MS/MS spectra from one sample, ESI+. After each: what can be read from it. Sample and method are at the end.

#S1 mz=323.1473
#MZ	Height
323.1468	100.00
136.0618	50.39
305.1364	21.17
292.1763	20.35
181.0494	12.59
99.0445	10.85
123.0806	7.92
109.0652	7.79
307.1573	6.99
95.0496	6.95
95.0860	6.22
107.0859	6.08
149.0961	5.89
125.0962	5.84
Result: C15H24NaO6+; most likely C15H24O6 as [M+Na]+. No structure assigned. (p = 0.75). tR 2.4 min.
Peaks: 323.1468 = precursor; 305.1364 = C15H22NaO5+ (H2O lost); 181.0494 = C9H9O4+; 149.0961 = C10H13O+; 109.0652 = C7H9O+; 107.0859 = C8H11+; 99.0445 = C5H7O2+; 95.0860 = C7H11+; 95.0496 = C6H7O+

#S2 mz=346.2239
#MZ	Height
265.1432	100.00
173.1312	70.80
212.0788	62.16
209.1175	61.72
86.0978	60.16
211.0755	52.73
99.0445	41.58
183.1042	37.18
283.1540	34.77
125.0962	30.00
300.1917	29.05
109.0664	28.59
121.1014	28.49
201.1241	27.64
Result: Ion formula probably C17H32NO6+. A better scan would help confirm this. tR 2.5 min.

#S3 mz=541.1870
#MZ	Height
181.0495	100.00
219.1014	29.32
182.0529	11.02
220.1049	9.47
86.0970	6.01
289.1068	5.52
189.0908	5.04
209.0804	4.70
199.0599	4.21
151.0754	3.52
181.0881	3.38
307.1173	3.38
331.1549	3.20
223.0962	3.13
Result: By mass alone: 86.0970 C5H12N+. Ranked ion formulas (unconfirmed): C20H33N2O15+, score 0.43. tR 2.5 min.

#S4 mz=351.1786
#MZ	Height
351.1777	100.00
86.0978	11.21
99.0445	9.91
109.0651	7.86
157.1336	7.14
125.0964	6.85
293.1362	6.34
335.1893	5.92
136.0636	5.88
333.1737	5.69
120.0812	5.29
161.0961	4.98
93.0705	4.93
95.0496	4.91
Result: By mass alone: 157.1336 C8H17N2O+, 120.0812 C8H10N+, 109.0651 C7H9O+, 99.0445 C5H7O2+, 95.0496 C6H7O+, 93.0705 C7H9+. tR 2.5 min.

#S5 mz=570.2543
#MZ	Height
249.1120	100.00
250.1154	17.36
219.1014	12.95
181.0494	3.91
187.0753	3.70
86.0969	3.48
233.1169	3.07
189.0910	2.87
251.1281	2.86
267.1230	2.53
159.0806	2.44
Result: C27H40NO12+; most likely C27H36O12 as [M+NH4]+. No structure assigned. Class: Lignan glycosides. (p = 1.00). tR 2.5 min.
Possible structures for C27H36O12 [M+NH4]+ (probability): Lyoniside, COc1cc(C2c3c(cc(OC)c(O)c3OC)CC(CO)C2COC2OCC(O)C(O)C2O)cc(OC)c1O 0.30; none of these 0.70
Peaks: 249.1120 = C14H17O4+; 219.1014 = C13H15O3+

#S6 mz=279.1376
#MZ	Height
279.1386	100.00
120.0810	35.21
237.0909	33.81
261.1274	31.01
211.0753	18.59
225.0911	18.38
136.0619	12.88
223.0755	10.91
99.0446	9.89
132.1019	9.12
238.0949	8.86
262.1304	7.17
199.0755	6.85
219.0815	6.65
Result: Mass differences fit H2O to 261.1274, C3H6 to 237.0909, C4H8 to 223.0755, C5H8 to 211.0753. By mass alone: 136.0619 C5H6N5+, 132.1019 C6H14NO2+, 120.0810 C8H10N+, 99.0446 C5H7O2+. Ranked ion formulas (unconfirmed): C11H23N2O4S+, score 0.22. tR 2.5 min.

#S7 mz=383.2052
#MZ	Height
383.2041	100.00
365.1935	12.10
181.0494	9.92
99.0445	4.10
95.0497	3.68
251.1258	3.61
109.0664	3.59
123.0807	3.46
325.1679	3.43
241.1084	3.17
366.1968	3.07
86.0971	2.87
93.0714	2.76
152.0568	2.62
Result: By mass alone: 99.0445 C5H7O2+, 95.0497 C6H7O+, 86.0971 C5H12N+. Ranked ion formulas (unconfirmed): C14H32N4O6P+, score 0.13. tR 2.5 min.

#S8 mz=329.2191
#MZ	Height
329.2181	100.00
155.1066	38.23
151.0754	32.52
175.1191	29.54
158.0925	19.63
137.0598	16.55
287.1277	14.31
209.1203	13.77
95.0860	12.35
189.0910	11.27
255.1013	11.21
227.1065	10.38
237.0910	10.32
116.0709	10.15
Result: C15H29N4O4+; most likely C15H28N4O4 as [M+H]+. No structure assigned. Class: Carboxylic acids and derivatives. A better scan would help confirm this. (p = 0.87). tR 2.5 min.
Peaks: 329.2181 = precursor; 189.0910 = C12H13O2+; 175.1191 = C6H15N4O2+; 158.0925 = C6H12N3O2+; 155.1066 = C9H15O2+; 151.0754 = C9H11O2+; 137.0598 = C8H9O2+; 116.0709 = C5H10NO2+; 95.0860 = C7H11+

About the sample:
Listed for the study as a whole: Homo sapiens, environmental samples
Mass spectrometer: Orbitrap (Q-Exactive)
Study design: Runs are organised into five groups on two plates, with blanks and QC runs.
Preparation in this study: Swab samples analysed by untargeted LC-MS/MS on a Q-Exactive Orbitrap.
This injection: material: swab
